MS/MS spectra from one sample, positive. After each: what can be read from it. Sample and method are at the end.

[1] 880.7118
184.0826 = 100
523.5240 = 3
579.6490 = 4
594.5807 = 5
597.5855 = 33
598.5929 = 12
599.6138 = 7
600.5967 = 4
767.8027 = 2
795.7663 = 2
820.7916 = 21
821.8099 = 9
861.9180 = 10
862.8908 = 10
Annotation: Tentative composition C52H99NO7P+. A better scan would help confirm this. RT 1493 s.

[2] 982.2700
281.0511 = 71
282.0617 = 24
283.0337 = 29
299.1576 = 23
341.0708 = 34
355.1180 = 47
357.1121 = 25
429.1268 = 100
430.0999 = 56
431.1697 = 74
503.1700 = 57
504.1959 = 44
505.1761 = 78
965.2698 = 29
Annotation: Reads as siloxane background ion. A better scan would help confirm this. RT 1483 s.

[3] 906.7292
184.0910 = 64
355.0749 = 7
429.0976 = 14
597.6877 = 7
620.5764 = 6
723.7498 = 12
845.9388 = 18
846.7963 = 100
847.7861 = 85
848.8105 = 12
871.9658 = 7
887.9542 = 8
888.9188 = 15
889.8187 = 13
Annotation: Tentative composition C54H101NO7P+. A better scan would help confirm this. Some main peaks are unassigned, so the spectrum may be mixed. RT 1491 s.

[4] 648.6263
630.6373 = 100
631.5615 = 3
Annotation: Tentative composition C42H82NO3+. A better scan would help confirm this. Some main peaks are unassigned, so the spectrum may be mixed. RT 1471 s.

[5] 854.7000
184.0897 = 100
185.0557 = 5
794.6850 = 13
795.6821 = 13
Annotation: Tentative composition C50H97NO7P+. A better scan would help confirm this. RT 1444 s.

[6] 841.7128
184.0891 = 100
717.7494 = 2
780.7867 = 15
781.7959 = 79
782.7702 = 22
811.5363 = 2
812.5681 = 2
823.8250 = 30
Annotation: Tentative composition C49H98N2O6P+. A better scan would help confirm this. Some main peaks are unassigned, so the spectrum may be mixed. RT 1462 s.

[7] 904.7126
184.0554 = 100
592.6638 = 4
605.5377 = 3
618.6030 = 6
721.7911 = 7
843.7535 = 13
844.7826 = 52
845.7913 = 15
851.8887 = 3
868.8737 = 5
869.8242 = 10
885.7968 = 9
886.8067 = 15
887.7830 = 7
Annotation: Tentative composition C54H99NO7P+. A better scan would help confirm this. Some main peaks are unassigned, so the spectrum may be mixed. RT 1445 s.

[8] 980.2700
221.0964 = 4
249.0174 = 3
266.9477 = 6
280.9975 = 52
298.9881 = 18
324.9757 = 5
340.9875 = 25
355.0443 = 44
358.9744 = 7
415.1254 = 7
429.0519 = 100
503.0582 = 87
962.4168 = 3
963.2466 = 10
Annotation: Reads as siloxane background ion. A better scan would help confirm this. RT 1483 s.

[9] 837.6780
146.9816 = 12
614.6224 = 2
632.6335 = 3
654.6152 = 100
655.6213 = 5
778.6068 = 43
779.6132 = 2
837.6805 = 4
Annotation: Probably SM 42:1;O2, C47H95N2O6P, as [M+Na]+. RT 1456 s.
Assigned peaks: 146.9816 = C2H5NaO4P+ | 778.6068 = C44H86NNaO6P+ | 837.6805 = C47H95N2NaO6P+ precursor

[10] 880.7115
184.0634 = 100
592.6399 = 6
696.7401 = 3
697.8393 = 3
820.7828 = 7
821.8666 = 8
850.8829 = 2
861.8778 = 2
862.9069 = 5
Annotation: Tentative composition C52H99NO7P+. A better scan would help confirm this. RT 1460 s.
Assigned peaks: 592.6399 = C40H82NO+

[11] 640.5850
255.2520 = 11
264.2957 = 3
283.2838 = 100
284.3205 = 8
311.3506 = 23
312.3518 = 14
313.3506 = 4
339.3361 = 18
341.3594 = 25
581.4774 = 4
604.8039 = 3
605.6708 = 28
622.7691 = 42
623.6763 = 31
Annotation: Tentative composition C39H78NO5+. Some main peaks are unassigned, so the spectrum may be mixed. RT 1463 s.

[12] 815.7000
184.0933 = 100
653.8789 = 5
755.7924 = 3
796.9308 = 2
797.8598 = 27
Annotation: Tentative composition C47H96N2O6P+. A better scan would help confirm this. RT 1481 s.

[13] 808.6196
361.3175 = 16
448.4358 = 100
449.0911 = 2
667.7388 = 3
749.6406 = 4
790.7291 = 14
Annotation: Ion formula C47H87NO7P+; adduct and structure open. A better scan would help confirm this. RT 1449 s.

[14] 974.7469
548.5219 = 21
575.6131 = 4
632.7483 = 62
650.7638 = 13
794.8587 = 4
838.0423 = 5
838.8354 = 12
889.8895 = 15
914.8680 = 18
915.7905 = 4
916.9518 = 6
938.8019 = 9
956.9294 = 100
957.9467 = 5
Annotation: Ion formula C54H104NO13+; adduct and structure open. A better scan would help confirm this. RT 1445 s.

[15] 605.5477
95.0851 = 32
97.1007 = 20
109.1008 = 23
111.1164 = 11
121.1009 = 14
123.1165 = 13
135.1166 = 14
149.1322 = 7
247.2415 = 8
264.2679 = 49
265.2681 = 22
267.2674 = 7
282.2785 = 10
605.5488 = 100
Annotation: Tentative composition C39H73O4+. Likely class: Glycerolipids. A better scan would help confirm this. RT 1463 s.
Assigned peaks: 95.0851 = C7H11+ | 97.1007 = C7H13+ | 109.1008 = C8H13+ | 111.1164 = C8H15+ | 121.1009 = C9H13+ | 123.1165 = C9H15+ | 135.1166 = C10H15+ | 149.1322 = C11H17+ | 247.2415 = C18H31+ | 267.2674 = C18H35O+ | 605.5488 = C39H73O4+ precursor

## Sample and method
MS platform: LTQ Velos ETD
Sample: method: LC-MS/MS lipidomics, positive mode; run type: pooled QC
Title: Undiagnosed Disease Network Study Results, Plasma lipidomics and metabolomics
